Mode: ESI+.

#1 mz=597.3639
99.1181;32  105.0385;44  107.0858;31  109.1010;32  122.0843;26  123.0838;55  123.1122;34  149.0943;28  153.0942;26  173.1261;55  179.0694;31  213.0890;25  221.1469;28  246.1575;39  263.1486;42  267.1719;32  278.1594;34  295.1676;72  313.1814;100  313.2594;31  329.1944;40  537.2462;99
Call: Fragments with one fitting formula: 107.0858 C8H11+, 99.1181 C7H15+. RT = 7.6 min

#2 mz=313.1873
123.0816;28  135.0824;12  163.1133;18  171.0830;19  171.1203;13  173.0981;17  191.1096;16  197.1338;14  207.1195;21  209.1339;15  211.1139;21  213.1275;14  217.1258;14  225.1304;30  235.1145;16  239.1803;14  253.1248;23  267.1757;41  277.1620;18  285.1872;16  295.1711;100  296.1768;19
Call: Not annotated. RT = 7.7 min

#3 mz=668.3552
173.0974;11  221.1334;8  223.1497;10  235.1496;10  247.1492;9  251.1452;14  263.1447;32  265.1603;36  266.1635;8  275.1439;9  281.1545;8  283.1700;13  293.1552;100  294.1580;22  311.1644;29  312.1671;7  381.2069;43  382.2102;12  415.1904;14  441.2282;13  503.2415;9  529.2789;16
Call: Tentative formulas, best first: C34H55NO10P+ (score 0.22, explains 100%). RT = 7.5 min

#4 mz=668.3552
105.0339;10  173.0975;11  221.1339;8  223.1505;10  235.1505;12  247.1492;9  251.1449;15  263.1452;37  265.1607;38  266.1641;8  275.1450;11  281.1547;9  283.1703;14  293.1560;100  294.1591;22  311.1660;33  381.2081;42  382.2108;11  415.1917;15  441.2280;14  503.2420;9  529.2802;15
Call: Tentative formulas, best first: C34H55NO10P+ (score 0.24, explains 100%). RT = 7.4 min

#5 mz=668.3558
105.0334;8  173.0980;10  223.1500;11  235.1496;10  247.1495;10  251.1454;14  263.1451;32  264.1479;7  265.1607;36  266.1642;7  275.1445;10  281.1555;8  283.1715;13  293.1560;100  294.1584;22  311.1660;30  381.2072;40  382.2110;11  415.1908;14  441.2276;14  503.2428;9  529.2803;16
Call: Tentative formulas, best first: C34H55NO10P+ (score 0.15, explains 100%); C41H50NO7+ (score 0.09, explains 96%). RT = 7.4 min

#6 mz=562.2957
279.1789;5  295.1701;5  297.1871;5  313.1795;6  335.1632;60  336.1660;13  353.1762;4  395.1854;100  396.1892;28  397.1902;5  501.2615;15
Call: Tentative formulas, best first: C30H45NO7P+ (score 0.16, explains 98%). RT = 7.7 min

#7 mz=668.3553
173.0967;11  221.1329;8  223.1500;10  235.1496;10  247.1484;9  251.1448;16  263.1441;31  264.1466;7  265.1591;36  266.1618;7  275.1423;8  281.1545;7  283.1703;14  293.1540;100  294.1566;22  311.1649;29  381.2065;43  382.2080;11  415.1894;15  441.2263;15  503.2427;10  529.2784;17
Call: Tentative formulas, best first: C34H55NO10P+ (score 0.30, explains 100%). RT = 7.5 min

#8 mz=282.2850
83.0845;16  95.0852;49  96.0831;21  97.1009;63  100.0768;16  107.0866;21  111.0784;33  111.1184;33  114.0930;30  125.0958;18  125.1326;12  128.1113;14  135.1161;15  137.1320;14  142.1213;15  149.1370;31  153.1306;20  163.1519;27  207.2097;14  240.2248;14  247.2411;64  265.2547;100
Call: Unknown. RT = 7.7 min

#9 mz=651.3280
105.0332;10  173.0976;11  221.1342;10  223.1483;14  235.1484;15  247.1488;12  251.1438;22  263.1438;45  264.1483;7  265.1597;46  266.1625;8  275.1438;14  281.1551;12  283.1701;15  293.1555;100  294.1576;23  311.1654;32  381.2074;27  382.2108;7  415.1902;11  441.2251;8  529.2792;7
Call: Tentative formulas, best first: C41H47O7+ (score 0.14, explains 97%). RT = 7.5 min

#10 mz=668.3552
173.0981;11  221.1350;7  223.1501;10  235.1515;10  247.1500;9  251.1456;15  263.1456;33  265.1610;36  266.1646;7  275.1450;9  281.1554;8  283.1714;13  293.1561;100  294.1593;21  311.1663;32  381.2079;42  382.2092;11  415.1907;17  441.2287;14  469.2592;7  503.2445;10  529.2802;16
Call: Tentative formulas, best first: C34H55NO10P+ (score 0.25, explains 97%). RT = 7.5 min

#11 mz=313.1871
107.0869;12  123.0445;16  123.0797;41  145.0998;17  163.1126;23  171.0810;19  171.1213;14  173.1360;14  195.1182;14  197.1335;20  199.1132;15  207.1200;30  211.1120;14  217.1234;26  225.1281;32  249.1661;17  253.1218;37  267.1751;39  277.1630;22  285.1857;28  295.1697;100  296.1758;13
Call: Losses from the precursor: 2 H2O to 277.1630. Fragments with one fitting formula: 107.0869 C8H11+. RT = 7.9 min

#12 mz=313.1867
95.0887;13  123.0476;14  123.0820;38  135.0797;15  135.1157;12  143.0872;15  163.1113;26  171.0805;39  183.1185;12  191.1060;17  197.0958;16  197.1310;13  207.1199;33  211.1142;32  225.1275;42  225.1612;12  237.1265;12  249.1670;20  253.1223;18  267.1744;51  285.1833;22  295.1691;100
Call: Fragments with one fitting formula: 123.0820 C8H11O+. RT = 7.9 min

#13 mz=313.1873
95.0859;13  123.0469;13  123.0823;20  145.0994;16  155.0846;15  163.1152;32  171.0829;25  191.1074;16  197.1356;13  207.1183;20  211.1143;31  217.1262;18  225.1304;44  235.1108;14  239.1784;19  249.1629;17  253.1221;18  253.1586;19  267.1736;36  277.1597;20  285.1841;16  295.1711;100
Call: Fragments with one fitting formula: 95.0859 C7H11+. RT = 7.9 min

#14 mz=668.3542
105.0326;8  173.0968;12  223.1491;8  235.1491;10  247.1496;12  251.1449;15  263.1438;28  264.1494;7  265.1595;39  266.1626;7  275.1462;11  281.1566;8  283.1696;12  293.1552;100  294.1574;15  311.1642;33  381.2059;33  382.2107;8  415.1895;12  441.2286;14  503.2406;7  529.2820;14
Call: Tentative formulas, best first: C34H55NO10P+ (score 0.26, explains 100%). RT = 7.6 min

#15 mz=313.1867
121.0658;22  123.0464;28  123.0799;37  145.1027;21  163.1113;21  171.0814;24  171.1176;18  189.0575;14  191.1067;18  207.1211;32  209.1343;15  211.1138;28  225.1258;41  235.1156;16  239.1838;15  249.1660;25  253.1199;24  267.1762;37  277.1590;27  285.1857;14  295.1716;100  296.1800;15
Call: Losses from the precursor: C2H2O3 to 239.1838. RT = 7.9 min

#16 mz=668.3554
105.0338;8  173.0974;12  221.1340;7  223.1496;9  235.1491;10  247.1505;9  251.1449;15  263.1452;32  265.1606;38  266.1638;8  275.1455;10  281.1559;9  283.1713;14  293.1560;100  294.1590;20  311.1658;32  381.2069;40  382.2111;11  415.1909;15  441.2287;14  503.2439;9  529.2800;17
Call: Tentative formulas, best first: C34H55NO10P+ (score 0.24, explains 100%). RT = 7.4 min

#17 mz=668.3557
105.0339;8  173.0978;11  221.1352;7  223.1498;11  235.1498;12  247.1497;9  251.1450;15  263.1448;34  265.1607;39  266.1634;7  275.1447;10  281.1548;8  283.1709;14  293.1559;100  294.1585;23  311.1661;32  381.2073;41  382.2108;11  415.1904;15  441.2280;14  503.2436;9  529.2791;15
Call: Tentative formulas, best first: C34H55NO10P+ (score 0.21, explains 100%). RT = 7.5 min

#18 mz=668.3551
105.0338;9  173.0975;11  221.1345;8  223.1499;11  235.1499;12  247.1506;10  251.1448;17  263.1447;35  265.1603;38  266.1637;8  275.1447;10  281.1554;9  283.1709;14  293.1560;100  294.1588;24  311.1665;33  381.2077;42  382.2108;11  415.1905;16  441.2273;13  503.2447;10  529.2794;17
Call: Tentative formulas, best first: C34H55NO10P+ (score 0.21, explains 100%). RT = 7.4 min

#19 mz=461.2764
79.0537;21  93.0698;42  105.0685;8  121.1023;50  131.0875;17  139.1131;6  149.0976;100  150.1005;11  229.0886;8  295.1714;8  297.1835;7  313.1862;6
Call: Fragments with one fitting formula: 139.1131 C9H15O+, 121.1023 C9H13+. RT = 7.7 min

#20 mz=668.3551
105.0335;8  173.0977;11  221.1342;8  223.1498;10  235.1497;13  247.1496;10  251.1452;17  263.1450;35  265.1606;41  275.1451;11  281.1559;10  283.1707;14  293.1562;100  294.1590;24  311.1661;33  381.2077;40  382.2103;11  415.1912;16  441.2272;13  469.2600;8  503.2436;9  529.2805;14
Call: Tentative formulas, best first: C34H55NO10P+ (score 0.23, explains 100%). RT = 7.5 min

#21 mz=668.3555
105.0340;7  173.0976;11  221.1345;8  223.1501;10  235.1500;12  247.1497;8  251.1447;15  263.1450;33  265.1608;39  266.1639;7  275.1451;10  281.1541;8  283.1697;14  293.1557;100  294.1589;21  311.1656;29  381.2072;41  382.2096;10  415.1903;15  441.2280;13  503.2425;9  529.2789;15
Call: Tentative formulas, best first: C34H55NO10P+ (score 0.24, explains 100%). RT = 7.4 min

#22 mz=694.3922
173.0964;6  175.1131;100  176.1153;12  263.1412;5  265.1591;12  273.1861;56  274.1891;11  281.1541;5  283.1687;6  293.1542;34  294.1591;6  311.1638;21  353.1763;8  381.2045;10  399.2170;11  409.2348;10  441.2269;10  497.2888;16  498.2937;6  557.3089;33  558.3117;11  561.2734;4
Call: Tentative formulas, best first: C40H56NO9+ (score 0.09, explains 96%). RT = 7.7 min

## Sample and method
Organism or sample type: Euphorbia myrsinites
Instrument: Maxis II q-TOF
Preparation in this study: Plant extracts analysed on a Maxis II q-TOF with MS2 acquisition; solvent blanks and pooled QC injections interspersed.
Material: stem
Title: Various plant parts
